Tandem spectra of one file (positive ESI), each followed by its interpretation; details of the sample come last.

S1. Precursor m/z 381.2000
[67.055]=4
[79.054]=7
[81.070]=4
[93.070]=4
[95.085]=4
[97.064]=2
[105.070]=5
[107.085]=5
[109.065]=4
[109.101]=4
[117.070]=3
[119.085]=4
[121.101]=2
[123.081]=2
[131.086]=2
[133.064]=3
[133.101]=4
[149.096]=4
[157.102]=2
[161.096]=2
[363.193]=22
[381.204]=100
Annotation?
Low-mass fragments fit 157.102 C12H13+, 149.096 C10H13O+, 133.101 C10H13+, 131.086 C10H11+, 123.081 C8H11O+, 121.101 C9H13+, 119.085 C9H11+, 117.070 C9H9+, 109.101 C8H13+, 107.085 C8H11+, 105.070 C8H9+, 95.085 C7H11+, 93.070 C7H9+, 81.070 C6H9+, 79.054 C6H7+, 67.055 C5H7+. Ranked ion formulas (unconfirmed): C19H29N2O6+ (100% of fragment height). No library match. It comes off at 229 s.

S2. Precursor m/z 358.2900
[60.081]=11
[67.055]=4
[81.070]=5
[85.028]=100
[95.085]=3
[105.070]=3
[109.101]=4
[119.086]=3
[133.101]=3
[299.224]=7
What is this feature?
Low-mass fragments fit 85.028 C4H5O2+, 81.070 C6H9+, 60.081 C3H10N+. Often a marker: 85.028 (the acylcarnitine marker); isomers are possible. No confident formula. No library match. It comes off at 232 s.

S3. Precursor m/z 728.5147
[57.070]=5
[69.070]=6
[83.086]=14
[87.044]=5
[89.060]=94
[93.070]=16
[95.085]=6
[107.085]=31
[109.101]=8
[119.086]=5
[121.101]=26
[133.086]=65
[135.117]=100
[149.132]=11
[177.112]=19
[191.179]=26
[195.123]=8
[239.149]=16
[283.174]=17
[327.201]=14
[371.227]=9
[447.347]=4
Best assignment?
Best ion formula, uncertain: C36H74NO13+. This ion alone may not settle the call. It comes off at 237 s.
Peak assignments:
371.227 C16H35O9+
327.201 C14H31O8+
283.174 C12H27O7+
239.149 C10H23O6+
195.123 C8H19O5+
191.179 C14H23+
177.112 C8H17O4+
149.132 C11H17+
135.117 C10H15+
133.086 C6H13O3+
121.101 C9H13+
119.086 C9H11+
109.101 C8H13+
107.085 C8H11+
95.085 C7H11+
93.070 C7H9+
89.060 C4H9O2+
87.044 C4H7O2+
83.086 C6H11+
69.070 C5H9+
57.070 C4H9+

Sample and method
Source given for the study: environmental samples
Mass spectrometer: Q Exactive
Preparation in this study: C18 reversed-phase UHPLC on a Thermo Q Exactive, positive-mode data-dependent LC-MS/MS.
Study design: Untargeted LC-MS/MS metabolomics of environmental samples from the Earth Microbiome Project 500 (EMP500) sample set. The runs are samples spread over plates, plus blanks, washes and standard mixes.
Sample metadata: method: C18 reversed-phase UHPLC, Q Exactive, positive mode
Project: EMP 500 Metabolomics
MassIVE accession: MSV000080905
